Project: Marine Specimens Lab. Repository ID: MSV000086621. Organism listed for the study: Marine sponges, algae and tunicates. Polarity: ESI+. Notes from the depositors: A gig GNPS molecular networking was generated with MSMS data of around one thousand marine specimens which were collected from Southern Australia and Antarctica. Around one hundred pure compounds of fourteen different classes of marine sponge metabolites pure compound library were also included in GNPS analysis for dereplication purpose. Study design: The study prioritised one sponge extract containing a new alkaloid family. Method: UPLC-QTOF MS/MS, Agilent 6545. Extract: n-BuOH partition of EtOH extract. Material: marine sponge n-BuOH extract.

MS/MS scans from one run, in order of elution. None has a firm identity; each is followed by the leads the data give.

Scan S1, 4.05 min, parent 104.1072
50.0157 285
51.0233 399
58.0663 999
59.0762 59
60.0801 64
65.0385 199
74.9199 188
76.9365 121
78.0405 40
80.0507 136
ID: Composition C5H14NO+; not identified further. A better scan would help confirm this.

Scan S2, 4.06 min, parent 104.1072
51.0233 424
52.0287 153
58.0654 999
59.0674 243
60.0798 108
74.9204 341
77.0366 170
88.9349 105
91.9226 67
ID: Composition C5H14NO+; not identified further.

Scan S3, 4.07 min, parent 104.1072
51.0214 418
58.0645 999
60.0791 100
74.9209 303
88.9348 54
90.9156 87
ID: Composition C5H14NO+; not identified further. Class: Organonitrogen compounds. A better scan would help confirm this.
Peak formulas, by exact mass: 58.0645 C3H8N+ (C2H6O lost)

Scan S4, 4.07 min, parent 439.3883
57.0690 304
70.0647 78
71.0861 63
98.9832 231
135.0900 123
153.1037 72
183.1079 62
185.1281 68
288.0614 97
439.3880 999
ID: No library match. No confident formula. Low-mass fragments fit 71.0861 C5H11+, 70.0647 C4H8N+, 57.0690 C4H9+. Possible markers: 70.0647 (proline immonium).

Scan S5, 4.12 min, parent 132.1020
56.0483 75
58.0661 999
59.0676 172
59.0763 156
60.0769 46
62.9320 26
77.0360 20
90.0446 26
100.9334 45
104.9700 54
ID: Composition C6H14NO2+; not identified further. A better scan would help confirm this.
Candidates, with the chance of each: Beta-alanine betaine, C[N+](C)(C)CCC(=O)[O-] as [M]+: 0.23; Alanine betaine, CC(C(=O)[O-])[N+](C)(C)C as [M+H]+: 0.06; (3-hydroxy-2-oxopropyl)-trimethylazanium, C[N+](C)(C)CC(=O)CO as [M]+: 0.05; (2-methoxy-2-oxoethyl)-trimethylazanium, COC(=O)C[N+](C)(C)C as [M]+: 0.04; not listed: 0.62
Peak formulas, by exact mass: 56.0483 C3H6N+ (C3H8O2 lost); 58.0661 C3H8N+ (C3H6O2 lost)

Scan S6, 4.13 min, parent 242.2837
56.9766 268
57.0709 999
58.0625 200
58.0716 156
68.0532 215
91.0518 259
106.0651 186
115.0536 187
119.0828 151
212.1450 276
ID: Composition C16H36N+; not identified further. Much of the strong signal is not assigned to this ion.

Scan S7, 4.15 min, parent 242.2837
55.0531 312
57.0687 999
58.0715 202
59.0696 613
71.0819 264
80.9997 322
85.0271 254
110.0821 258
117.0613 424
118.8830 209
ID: Composition C16H36N+; not identified further. Much of the strong signal is not assigned to this ion.

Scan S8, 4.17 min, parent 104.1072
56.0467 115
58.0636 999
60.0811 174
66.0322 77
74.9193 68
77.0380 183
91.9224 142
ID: Likely Choline, C[N+](C)(C)CCO (C5H14NO, [M]+). Class: Organonitrogen compounds. A better scan would help confirm this.
Candidates for C5H14NO [M]+, with the chance of each: Choline, C[N+](C)(C)CCO: 0.80; not listed: 0.20
Peak formulas, by exact mass: 58.0636 C3H8N+ dimethyliminium; 60.0811 C3H10N+ protonated trimethylamine

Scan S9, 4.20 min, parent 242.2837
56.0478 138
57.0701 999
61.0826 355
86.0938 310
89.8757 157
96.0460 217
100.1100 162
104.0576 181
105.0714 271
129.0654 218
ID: Composition C16H36N+; not identified further. Much of the strong signal is not assigned to this ion.

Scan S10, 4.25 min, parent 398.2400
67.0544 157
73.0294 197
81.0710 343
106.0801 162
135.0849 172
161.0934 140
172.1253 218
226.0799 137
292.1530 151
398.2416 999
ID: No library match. No confident formula. Low-mass fragments fit 81.0710 C6H9+, 73.0294 C3H5O2+, 67.0544 C5H7+.

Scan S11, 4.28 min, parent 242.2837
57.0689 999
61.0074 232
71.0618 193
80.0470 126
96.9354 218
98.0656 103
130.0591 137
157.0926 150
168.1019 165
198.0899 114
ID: Composition C16H36N+; not identified further.

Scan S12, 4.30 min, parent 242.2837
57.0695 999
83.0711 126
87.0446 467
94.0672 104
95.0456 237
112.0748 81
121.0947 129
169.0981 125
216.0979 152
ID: Composition C16H36N+; not identified further. Much of the strong signal is not assigned to this ion.

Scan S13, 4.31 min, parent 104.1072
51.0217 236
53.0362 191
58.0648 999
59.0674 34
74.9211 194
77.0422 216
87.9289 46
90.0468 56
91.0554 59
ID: Likely Choline, C[N+](C)(C)CCO (C5H14NO, [M]+). Class: Organonitrogen compounds. A better scan would help confirm this.
Candidates for C5H14NO [M]+, with the chance of each: Choline, C[N+](C)(C)CCO: 0.80; not listed: 0.20
Peak formulas, by exact mass: 58.0648 C3H8N+ dimethyliminium

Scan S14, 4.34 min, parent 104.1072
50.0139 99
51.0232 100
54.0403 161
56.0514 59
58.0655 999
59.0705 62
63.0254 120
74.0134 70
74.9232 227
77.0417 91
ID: Likely Choline, C[N+](C)(C)CCO (C5H14NO, [M]+). Class: Organonitrogen compounds. A better scan would help confirm this.
Candidates for C5H14NO [M]+, with the chance of each: Choline, C[N+](C)(C)CCO: 0.80; not listed: 0.20
Peak formulas, by exact mass: 58.0655 C3H8N+ dimethyliminium

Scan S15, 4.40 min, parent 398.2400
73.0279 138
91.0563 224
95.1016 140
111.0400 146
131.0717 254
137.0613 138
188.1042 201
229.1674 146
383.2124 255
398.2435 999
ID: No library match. No confident formula. Low-mass fragments fit 73.0279 C3H5O2+.

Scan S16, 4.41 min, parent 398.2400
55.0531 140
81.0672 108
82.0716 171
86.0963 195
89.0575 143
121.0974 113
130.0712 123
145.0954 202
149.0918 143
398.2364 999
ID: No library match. No confident formula. Low-mass fragments fit 86.0963 C5H12N+, 55.0531 C4H7+. Possible markers: 86.0963 (leucine or isoleucine immonium).

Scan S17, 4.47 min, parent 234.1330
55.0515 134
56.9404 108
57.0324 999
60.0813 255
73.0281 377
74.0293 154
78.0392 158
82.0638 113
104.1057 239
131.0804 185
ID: Tentative composition C10H20NO5+.
Peak formulas, by exact mass: 57.0324 C3H5O+ (C7H15NO4 lost); 60.0813 C3H10N+ (C7H10O5 lost); 73.0281 C3H5O2+ (C7H15NO3 lost); 82.0638 C5H8N+ (C5H12O5 lost); 104.1057 C5H14NO+ (C5H6O4 lost)

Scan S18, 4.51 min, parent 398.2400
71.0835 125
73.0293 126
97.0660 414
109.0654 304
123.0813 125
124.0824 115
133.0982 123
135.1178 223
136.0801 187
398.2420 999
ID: Tentative composition C21H33N3NaO3+. Another ion of the same compound would help confirm this.
Peak formulas, by exact mass: 73.0293 C3H5O2+; 97.0660 C6H9O+; 109.0654 C7H9O+; 123.0813 C8H11O+; 135.1178 C10H15+; 398.2420 precursor

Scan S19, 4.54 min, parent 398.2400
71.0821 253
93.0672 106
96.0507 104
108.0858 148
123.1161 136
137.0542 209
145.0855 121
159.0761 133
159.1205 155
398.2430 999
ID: Tentative composition C21H33N3NaO3+. Another ion of the same compound would help confirm this.

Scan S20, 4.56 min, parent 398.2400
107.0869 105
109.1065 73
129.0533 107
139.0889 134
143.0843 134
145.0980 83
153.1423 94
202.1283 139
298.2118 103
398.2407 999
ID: Ion C21H33N3NaO3+, likely [M+Na]+ of C21H33N3O3; structure open. Another ion of the same compound would help confirm this.

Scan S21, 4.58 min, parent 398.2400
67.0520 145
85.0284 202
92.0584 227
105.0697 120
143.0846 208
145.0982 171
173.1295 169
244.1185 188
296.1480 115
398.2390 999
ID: Ion C21H33N3NaO3+, likely [M+Na]+ of C21H33N3O3; structure open. Another ion of the same compound would help confirm this.
Peak formulas, by exact mass: 85.0284 C4H5O2+; 105.0697 C8H9+; 143.0846 C11H11+; 398.2390 precursor

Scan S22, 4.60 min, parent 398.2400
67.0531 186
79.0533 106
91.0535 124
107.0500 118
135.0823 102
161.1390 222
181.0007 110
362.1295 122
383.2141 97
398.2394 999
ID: Ion C21H33N3NaO3+, likely [M+Na]+ of C21H33N3O3; structure open. Another ion of the same compound would help confirm this.
Peak formulas, by exact mass: 79.0533 C6H7+; 91.0535 C7H7+; 107.0500 C7H7O+; 398.2394 precursor

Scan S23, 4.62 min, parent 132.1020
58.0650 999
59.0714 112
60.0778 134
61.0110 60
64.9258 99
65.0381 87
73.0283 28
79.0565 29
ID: Likely Beta-alanine betaine, C[N+](C)(C)CCC(=O)[O-] or a close isomer (C6H13NO2, [M+H]+). Class: Organonitrogen compounds.
Candidates for C6H13NO2 [M+H]+, with the chance of each: Beta-alanine betaine, C[N+](C)(C)CCC(=O)[O-]: 0.74; not listed: 0.26
Peak formulas, by exact mass: 58.0650 C3H8N+ dimethyliminium; 65.0381 C5H5+ (CH9NO2 lost)

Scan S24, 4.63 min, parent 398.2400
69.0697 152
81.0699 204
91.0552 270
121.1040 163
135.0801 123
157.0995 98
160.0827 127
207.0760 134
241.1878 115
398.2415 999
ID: Ion C21H33N3NaO3+, likely [M+Na]+ of C21H33N3O3; structure open. Another ion of the same compound would help confirm this.
Peak formulas, by exact mass: 69.0697 C5H9+; 81.0699 C6H9+; 91.0552 C7H7+; 135.0801 C9H11O+; 241.1878 C11H26N2NaO2+ (C10H7NO lost); 398.2415 precursor

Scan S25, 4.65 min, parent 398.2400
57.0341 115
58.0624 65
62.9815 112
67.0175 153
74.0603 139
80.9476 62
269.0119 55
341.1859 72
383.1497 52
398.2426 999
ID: Tentative composition C21H33N3NaO3+. Another ion of the same compound would help confirm this.

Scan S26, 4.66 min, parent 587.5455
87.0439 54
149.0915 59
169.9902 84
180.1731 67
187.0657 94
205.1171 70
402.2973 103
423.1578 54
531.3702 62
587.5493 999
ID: Composition C36H72N2NaO2+; not identified further. Another ion of the same compound would help confirm this.

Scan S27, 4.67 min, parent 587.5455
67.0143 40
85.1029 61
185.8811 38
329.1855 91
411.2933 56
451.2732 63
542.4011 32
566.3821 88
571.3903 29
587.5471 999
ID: Composition C36H72N2NaO2+; not identified further. Another ion of the same compound would help confirm this.

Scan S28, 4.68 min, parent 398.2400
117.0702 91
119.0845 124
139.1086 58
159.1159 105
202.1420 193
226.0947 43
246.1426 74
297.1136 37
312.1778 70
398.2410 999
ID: Tentative composition C21H33N3NaO3+. Another ion of the same compound would help confirm this.
Peak formulas, by exact mass: 117.0702 C9H9+; 119.0845 C9H11+; 139.1086 C7H16NaO+; 159.1159 C12H15+; 202.1420 C10H20NO3+ (C11H13N2Na lost); 226.0947 C11H13N3NaO+ (C10H20O2 lost); 398.2410 precursor

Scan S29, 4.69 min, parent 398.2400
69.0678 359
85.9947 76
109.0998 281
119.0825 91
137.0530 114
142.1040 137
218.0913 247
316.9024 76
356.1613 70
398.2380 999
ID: Tentative composition C21H33N3NaO3+. Another ion of the same compound would help confirm this.

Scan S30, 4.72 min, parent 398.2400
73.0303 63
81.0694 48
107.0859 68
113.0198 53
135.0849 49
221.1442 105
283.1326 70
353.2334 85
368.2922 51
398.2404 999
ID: Tentative composition C21H33N3NaO3+. Another ion of the same compound would help confirm this.

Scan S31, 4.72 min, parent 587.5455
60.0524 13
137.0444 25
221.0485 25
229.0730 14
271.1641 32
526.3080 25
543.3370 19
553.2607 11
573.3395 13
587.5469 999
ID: Composition C36H72N2NaO2+; not identified further. Another ion of the same compound would help confirm this.

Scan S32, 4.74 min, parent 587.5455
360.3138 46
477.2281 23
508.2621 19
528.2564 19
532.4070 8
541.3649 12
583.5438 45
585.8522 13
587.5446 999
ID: Composition C36H72N2NaO2+; not identified further. Another ion of the same compound would help confirm this.

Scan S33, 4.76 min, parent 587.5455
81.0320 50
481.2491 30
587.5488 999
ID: [M+Na]+ of C36H72N2O2; a weak lead is N-[2-(hexadecanoylamino)ethyl]octadecanamide, CCCCCCCCCCCCCCCCCC(=O)NCCNC(=O)CCCCCCCCCCCCCCC or something close to it. Another ion of the same compound would help confirm this.

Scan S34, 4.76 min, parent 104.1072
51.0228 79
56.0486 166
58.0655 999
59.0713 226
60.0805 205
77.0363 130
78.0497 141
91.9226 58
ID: [M]+ of C5H14NO; a weak lead is Choline, C[N+](C)(C)CCO or something close to it. Class: Organonitrogen compounds.
Candidates for C5H14NO [M]+, with the chance of each: Choline, C[N+](C)(C)CCO: 0.22; not listed: 0.78
Peak formulas, by exact mass: 56.0486 C3H6N+ (C2H8O lost); 58.0655 C3H8N+ (C2H6O lost); 60.0805 C3H10N+ (C2H4O lost)
